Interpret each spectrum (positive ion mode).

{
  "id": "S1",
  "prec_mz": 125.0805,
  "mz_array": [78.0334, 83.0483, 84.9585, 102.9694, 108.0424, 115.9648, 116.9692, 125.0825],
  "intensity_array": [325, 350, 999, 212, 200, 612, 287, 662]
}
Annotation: Likely inorganic or metal-containing ion. A better scan would help confirm this. It comes off at 9.0 min.

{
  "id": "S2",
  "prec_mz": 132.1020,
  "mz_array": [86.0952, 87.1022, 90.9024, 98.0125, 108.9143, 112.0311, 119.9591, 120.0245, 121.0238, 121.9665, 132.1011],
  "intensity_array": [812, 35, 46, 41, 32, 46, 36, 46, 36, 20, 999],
  "ion": ["C5H12N+ loss of CH2O2", "", "", "", "", "", "", "", "", "", "precursor"]
}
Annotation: [M+H]+ of C6H13NO2; a weak lead is Leucine, CC(C)CC(N)C(=O)O or something close to it. Likely class: Carboxylic acids and derivatives. A better scan would help confirm this. It comes off at 9.1 min.
Possible structures for C6H13NO2 [M+H]+ (probability): 0.59 Leucine, CC(C)CC(N)C(=O)O | 0.05 Isoleucine, CCC(C)C(N)C(=O)O | 0.36 none of these

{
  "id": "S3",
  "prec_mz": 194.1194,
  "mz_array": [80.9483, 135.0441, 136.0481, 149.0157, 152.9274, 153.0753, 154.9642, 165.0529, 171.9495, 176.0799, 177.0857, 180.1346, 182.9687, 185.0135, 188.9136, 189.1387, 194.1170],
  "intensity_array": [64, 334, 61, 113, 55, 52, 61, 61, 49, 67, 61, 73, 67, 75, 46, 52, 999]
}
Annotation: Ion formula C11H16NO2+; adduct and structure open. A better scan would help confirm this. It comes off at 9.2 min.

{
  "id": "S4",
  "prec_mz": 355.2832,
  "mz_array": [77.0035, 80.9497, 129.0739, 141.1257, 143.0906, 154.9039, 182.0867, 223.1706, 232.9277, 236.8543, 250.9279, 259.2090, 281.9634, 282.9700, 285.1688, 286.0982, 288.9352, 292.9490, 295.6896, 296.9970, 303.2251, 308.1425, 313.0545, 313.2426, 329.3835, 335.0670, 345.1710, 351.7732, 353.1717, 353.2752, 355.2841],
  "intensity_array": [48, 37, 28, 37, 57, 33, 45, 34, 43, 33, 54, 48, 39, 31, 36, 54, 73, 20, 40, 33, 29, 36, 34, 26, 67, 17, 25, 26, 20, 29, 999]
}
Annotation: Ion formula C21H39O4+; adduct and structure open. A better scan would help confirm this. It comes off at 9.2 min.

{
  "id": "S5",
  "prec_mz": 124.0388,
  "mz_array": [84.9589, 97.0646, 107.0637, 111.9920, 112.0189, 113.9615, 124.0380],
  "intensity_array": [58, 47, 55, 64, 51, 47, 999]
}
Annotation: Ion formula C6H6NO2+; adduct and structure open. A better scan would help confirm this. It comes off at 9.3 min.

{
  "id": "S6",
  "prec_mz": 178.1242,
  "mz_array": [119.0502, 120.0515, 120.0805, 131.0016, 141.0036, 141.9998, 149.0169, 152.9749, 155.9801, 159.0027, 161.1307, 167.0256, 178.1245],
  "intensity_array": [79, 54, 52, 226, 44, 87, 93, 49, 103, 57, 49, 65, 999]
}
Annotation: Ion formula C11H16NO+; adduct and structure open. A better scan would help confirm this. It comes off at 9.3 min.

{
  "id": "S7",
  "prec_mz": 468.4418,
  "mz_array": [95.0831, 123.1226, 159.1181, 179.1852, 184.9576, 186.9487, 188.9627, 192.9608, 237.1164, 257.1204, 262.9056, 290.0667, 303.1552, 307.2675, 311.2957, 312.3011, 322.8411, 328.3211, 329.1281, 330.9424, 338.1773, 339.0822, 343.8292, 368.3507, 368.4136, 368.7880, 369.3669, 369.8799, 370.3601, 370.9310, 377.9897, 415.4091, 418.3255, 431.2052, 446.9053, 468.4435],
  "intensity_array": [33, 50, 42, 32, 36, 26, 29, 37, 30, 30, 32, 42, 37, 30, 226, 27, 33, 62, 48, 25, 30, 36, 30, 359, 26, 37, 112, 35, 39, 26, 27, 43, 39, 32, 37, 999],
  "ion": ["", "", "C12H15+", "", "", "", "", "", "", "", "", "", "", "", "C20H39O2+", "", "", "C20H42NO2+", "", "", "", "", "", "C23H46NO2+", "", "", "", "", "", "", "", "", "", "", "", "precursor"]
}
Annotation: Ion formula probably C29H58NO3+. It comes off at 9.4 min.

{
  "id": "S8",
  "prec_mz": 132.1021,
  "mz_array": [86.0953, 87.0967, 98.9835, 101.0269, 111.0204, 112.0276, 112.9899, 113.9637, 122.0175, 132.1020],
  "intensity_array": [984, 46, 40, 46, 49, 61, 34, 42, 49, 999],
  "ion": ["C5H12N+ loss of CH2O2", "", "", "", "", "", "", "", "", "precursor"]
}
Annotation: [M+H]+ of C6H13NO2; a weak lead is Leucine, CC(C)CC(N)C(=O)O or something close to it. Likely class: Carboxylic acids and derivatives. A better scan would help confirm this. It comes off at 9.5 min.
Possible structures for C6H13NO2 [M+H]+ (probability): 0.56 Leucine, CC(C)CC(N)C(=O)O | 0.06 Isoleucine, CCC(C)C(N)C(=O)O | 0.38 none of these

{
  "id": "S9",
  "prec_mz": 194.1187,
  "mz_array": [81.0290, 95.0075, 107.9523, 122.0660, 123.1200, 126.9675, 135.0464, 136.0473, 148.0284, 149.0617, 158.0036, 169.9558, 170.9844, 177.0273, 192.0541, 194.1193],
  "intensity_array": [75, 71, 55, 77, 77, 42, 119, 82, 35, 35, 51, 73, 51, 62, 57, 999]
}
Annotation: Ion formula probably C11H16NO2+. A better scan would help confirm this. It comes off at 9.7 min.

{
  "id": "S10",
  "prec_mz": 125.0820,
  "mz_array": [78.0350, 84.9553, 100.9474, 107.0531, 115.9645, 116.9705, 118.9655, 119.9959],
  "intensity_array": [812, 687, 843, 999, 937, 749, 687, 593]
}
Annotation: Ion formula probably C5H9N4+. A better scan would help confirm this. It comes off at 9.8 min.

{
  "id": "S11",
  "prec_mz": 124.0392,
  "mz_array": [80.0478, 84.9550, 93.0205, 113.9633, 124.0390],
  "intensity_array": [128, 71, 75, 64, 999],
  "ion": ["C5H6N+ loss of CO2", "", "", "", "precursor"]
}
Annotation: C6H6NO2+; most likely C6H5NO2 as [M+H]+. No structure assigned. It comes off at 9.8 min.
Possible structures (probability): 0.31 nicotinic acid, O=C(O)c1cccnc1 as [M+H]+ | 0.11 Isonicotinic acid, O=C(O)c1ccncc1 as [M+H]+ | 0.05 pyridin-1-ium-1-carboxylic acid, O=C(O)[n+]1ccccc1 as [M]+ | 0.53 none of these

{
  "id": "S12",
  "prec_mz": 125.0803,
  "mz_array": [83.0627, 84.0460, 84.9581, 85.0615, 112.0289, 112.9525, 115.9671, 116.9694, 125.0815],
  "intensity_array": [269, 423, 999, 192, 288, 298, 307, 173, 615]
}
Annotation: Likely inorganic or metal-containing ion. A better scan would help confirm this. It comes off at 9.9 min.

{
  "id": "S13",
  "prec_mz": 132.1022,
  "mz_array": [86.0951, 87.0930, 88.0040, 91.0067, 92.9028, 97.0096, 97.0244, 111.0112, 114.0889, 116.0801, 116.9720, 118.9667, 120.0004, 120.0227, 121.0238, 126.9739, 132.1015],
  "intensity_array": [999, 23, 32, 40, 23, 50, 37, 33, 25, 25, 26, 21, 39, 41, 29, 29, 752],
  "ion": ["C5H12N+ loss of CH2O2", "", "", "", "", "", "", "", "", "", "", "", "", "", "", "", "precursor"]
}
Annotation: C6H14NO2+; most likely C6H13NO2 as [M+H]+. No structure assigned. Likely class: Carboxylic acids and derivatives. A better scan would help confirm this. It comes off at 9.9 min.
Possible structures for C6H13NO2 [M+H]+ (probability): 0.23 Leucine, CC(C)CC(N)C(=O)O | 0.77 none of these

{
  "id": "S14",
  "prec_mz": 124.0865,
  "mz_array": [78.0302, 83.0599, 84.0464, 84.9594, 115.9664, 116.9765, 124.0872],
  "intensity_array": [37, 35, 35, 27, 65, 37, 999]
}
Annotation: Ion formula probably C6H10N3+. A better scan would help confirm this. It comes off at 9.9 min.

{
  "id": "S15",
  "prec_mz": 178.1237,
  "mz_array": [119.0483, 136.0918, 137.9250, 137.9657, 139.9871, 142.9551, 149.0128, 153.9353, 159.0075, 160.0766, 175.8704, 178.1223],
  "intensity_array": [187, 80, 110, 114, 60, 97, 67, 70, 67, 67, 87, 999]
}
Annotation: Ion formula probably C11H16NO+. A better scan would help confirm this. It comes off at 9.9 min.

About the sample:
Mass spectrometer: maXis
Study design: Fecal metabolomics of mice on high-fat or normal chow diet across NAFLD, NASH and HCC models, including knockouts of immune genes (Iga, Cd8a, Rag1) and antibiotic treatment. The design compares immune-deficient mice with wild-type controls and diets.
Run details: method: reverse phase C18, ESI positive, maXis Impact HD; run type: blank
Dataset: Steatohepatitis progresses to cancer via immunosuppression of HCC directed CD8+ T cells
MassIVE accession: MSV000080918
